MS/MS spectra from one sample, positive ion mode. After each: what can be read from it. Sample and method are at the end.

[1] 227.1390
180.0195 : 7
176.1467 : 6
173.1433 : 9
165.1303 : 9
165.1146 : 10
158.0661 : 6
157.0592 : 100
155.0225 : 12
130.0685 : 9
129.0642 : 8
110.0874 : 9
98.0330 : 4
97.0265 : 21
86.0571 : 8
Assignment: [M+H]+ of C11H18N2O3; best candidate, uncertain: pentobarbital, CCCC(C)C1(CC)C(=O)NC(=O)NC1=O. Class: Azolidines. This scan alone may not settle the call. Confidence 0.69. RT = 181 s.
Candidates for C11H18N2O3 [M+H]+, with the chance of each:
  pentobarbital, CCCC(C)C1(CC)C(=O)NC(=O)NC1=O: 0.69
  not listed: 0.31
Peaks:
  157.0592 C6H9N2O3+
  129.0642 C5H9N2O2+

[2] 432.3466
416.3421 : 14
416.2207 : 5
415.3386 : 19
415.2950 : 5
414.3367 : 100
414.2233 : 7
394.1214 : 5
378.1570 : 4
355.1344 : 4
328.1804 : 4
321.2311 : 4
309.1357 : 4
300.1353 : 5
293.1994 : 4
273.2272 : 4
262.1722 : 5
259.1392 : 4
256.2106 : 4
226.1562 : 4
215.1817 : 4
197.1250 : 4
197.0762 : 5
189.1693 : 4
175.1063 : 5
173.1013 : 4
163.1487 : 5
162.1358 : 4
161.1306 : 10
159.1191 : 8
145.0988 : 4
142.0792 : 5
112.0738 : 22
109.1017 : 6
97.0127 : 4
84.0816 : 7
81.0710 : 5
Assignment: The ion is C27H46NO3+. This scan alone may not settle the call. Confidence 0.97. RT = 184 s.
Peaks:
  414.3367 C27H44NO2+
  161.1306 C12H17+

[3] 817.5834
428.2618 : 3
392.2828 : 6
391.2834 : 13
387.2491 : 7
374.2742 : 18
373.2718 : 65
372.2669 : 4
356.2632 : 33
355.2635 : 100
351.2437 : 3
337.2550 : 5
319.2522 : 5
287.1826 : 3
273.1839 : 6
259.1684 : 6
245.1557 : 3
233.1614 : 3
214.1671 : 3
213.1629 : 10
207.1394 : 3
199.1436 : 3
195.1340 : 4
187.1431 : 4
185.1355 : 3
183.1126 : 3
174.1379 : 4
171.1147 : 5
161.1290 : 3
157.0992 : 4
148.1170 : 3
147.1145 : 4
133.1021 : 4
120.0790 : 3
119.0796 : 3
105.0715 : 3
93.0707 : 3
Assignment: The ion is C48H81O10+. RT = 185 s

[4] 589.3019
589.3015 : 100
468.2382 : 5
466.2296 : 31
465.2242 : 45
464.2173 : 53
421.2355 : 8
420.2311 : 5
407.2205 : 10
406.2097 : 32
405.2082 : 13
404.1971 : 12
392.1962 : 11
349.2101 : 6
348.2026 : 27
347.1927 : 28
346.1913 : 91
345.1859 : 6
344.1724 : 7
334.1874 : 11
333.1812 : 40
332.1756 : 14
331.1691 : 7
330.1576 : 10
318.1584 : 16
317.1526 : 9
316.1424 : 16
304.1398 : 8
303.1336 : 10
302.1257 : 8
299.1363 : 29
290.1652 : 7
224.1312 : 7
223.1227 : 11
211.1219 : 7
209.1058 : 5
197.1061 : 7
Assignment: C33H41N4O6+; most likely C33H40N4O6 as [M+H]+. No structure assigned. Class: Tetrapyrroles and derivatives. Confidence 0.82. RT = 185 s.
Candidates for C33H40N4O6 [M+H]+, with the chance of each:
  CC=C1C(=CC2=NC(=Cc3[nH]c(CC4NC(=O)C(CC)=C4C)c(C)c3CCC(=O)O)C(CCC(=O)O)=C2C)NC(=O)C1C (in silico): 0.10
  not listed: 0.90
Peaks:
  589.3015 precursor
  466.2296 C26H32N3O5+
  465.2242 C28H33O6+
  420.2311 C30H30NO+
  406.2097 C24H28N3O3+
  405.2082 C20H29N4O5+
  404.1971 C26H28O4+•
  349.2101 C19H29N2O4+
  344.1724 C22H22N3O+
  331.1691 C23H23O2+
  330.1576 C21H20N3O+
  318.1584 C20H20N3O+
  317.1526 C22H21O2+
  316.1424 C20H18N3O+
  303.1336 C16H19N2O4+
  302.1257 C19H16N3O+
  299.1363 C17H19N2O3+
  223.1227 C15H15N2+
  211.1219 C14H15N2+
  209.1058 C14H13N2+
  197.1061 C13H13N2+

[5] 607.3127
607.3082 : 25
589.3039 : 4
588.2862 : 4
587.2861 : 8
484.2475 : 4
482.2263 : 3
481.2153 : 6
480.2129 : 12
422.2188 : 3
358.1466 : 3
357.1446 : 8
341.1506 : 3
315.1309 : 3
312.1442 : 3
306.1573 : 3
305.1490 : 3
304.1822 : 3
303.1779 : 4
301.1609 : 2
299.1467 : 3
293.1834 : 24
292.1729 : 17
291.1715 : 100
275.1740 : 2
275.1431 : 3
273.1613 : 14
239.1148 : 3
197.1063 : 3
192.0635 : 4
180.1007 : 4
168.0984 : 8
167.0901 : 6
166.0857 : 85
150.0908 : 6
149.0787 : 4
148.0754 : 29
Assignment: Ion formula probably C33H43N4O7+. Class: Tetrapyrroles and derivatives. Confidence 0.88. RT = 190 s.
Peaks:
  607.3082 precursor
  293.1834 C16H25N2O3+
  291.1715 C21H23O+
  273.1613 C21H21+
  192.0635 C10H10NO3+
  180.1007 C10H14NO2+
  166.0857 C9H12NO2+
  150.0908 C9H12NO+
  148.0754 C9H10NO+

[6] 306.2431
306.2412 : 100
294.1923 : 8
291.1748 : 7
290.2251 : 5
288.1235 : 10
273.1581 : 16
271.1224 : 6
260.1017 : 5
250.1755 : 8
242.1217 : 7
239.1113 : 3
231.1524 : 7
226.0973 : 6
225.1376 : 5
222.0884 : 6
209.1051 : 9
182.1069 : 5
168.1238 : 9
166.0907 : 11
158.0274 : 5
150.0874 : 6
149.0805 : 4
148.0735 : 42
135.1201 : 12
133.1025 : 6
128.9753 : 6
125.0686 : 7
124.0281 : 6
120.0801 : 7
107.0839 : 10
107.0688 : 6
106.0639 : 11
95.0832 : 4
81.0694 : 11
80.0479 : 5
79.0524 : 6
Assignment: The ion is C19H32NO2+. RT = 190 s

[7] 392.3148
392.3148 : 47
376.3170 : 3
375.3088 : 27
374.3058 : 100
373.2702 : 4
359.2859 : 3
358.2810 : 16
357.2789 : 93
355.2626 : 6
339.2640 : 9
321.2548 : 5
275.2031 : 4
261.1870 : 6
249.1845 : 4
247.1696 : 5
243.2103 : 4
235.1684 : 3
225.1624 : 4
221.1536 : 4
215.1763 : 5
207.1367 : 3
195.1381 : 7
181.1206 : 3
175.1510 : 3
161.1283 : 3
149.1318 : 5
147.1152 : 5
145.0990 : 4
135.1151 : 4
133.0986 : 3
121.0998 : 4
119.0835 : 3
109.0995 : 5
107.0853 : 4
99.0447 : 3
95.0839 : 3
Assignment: The ion is C24H42NO3+. RT = 193 s

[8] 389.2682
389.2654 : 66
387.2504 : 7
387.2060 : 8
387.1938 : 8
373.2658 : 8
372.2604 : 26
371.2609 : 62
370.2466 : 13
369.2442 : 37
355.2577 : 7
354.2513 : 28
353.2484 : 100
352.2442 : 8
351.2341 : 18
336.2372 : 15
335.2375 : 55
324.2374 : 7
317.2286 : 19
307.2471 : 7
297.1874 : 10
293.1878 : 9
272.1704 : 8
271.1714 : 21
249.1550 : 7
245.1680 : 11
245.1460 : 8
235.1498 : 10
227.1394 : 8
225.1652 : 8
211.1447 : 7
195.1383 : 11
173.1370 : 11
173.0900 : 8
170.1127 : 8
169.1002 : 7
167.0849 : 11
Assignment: The ion is C24H37O4+. This scan alone may not settle the call. RT = 197 s

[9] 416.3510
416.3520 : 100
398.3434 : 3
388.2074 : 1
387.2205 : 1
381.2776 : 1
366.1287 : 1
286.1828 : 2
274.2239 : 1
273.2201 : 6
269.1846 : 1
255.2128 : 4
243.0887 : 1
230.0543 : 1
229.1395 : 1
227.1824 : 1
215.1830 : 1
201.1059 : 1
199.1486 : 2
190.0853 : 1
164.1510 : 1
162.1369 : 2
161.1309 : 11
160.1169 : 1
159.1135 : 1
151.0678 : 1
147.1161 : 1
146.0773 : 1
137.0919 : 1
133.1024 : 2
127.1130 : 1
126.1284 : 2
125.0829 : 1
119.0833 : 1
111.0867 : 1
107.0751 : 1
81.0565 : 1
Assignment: The ion is C27H46NO2+. RT = 203 s

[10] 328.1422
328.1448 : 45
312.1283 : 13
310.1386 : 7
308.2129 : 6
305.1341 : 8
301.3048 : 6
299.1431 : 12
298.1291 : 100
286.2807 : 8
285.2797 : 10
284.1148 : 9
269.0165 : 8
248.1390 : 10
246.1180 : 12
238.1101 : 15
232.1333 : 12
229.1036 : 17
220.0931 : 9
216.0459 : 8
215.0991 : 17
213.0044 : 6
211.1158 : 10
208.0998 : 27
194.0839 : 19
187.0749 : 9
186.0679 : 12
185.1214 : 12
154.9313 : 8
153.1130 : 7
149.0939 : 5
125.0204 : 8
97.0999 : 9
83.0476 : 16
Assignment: Mass differences fit CH2O to 298.1291. Fragments with one fitting formula: 97.0999 C7H13+. Formula: undetermined. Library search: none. RT = 203 s

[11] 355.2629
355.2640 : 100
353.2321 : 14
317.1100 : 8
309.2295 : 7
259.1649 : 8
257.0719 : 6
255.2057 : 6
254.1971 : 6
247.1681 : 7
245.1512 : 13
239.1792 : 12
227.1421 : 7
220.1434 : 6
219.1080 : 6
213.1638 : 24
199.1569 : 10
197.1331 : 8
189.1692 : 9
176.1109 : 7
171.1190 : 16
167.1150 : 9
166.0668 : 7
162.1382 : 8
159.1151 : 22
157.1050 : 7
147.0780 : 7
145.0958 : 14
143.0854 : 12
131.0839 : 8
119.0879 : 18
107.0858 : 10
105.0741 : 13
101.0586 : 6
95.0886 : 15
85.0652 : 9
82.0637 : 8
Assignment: Fragments with one fitting formula: 159.1151 C12H15+, 145.0958 C6H13N2O2+, 143.0854 C11H11+, 131.0839 C10H11+, 107.0858 C8H11+, 85.0652 C5H9O+. Formula: undetermined. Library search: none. RT = 210 s

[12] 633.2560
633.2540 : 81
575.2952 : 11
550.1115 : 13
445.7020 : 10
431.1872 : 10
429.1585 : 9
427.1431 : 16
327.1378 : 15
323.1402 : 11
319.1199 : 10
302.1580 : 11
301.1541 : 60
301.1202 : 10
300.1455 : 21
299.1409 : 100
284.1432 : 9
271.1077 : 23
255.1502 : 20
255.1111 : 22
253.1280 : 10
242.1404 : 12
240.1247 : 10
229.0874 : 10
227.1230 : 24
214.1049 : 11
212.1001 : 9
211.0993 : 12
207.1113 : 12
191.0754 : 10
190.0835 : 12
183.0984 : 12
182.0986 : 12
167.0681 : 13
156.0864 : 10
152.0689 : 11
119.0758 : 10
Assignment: Ion formula probably C33H37N4O9+. This spectrum alone may not be enough to confirm it. Confidence 0.60. RT = 212 s.
Peaks:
  633.2540 precursor
  429.1585 C17H25N4O9+
  427.1431 C17H23N4O9+
  323.1402 C24H19O+
  319.1199 C23H15N2+
  301.1541 C17H21N2O3+
  301.1202 C21H17O2+
  299.1409 C22H19O+
  271.1077 C15H15N2O3+
  255.1111 C15H15N2O2+
  242.1404 C15H18N2O+•
  227.1230 C7H19N2O6+
  207.1113 C11H15N2O2+
  191.0754 C5H11N4O4+
  183.0984 C8H13N3O2+•
  152.0689 C8H10NO2+

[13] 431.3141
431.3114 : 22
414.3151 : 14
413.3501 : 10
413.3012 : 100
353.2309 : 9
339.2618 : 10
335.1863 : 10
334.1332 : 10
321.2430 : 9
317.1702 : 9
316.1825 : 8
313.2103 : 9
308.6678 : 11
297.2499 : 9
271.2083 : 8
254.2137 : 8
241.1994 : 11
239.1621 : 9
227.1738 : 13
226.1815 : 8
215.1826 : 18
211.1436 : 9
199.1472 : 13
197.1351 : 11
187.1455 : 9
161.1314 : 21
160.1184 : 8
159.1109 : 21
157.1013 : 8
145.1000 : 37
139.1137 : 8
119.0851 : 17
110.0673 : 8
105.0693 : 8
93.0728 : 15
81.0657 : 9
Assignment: Ion formula probably C27H43O4+. Confidence 0.80. RT = 214 s.
Peaks:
  431.3114 precursor
  413.3012 C27H41O3+
  239.1621 C14H23O3+
  199.1472 C15H19+
  161.1314 C12H17+
  145.1000 C11H13+
  119.0851 C9H11+
  105.0693 C8H9+

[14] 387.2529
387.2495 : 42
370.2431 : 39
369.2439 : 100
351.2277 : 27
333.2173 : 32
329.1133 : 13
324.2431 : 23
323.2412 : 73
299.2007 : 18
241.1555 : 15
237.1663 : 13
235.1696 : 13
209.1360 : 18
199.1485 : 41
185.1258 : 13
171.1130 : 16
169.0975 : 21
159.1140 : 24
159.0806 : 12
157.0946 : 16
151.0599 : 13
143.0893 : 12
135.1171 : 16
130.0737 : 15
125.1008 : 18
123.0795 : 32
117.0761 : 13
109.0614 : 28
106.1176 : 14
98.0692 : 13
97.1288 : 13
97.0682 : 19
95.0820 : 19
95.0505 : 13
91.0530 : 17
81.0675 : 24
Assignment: The ion is C24H35O4+. Much of the strong signal is not assigned to this ion. RT = 217 s

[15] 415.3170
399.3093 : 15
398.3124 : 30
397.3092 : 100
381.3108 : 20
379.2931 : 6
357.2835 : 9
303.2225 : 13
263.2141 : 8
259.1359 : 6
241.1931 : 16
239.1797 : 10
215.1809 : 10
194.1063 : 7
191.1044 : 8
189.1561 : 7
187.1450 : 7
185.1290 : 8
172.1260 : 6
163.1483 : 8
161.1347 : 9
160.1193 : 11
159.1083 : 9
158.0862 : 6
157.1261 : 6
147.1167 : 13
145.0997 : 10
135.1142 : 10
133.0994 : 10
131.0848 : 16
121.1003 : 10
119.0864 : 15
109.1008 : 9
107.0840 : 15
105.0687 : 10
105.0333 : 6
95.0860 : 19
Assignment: Fragments with one fitting formula: 147.1167 C11H15+, 145.0997 C11H13+, 131.0848 C10H11+, 121.1003 C9H13+, 109.1008 C8H13+, 105.0687 C8H9+. Formula: undetermined. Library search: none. RT = 218 s

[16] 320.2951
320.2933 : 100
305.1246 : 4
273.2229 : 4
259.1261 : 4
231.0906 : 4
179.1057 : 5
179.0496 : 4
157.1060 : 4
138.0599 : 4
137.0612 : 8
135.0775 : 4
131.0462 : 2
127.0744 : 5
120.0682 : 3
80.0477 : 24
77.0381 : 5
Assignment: Ion formula probably C21H38NO+. This scan alone may not settle the call. RT = 220 s

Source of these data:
Source: Homo sapiens
Mass spectrometer: maXis
Study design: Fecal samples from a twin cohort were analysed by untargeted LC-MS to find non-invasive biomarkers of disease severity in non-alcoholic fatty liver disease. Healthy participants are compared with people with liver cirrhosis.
Sample: clinical group: liver cirrhosis; extract: methanol-water (1:1); method: reverse phase C18, ESI positive, maXis II; material: feces
Project: twin study
Tags: fecal, NAFLD, twins
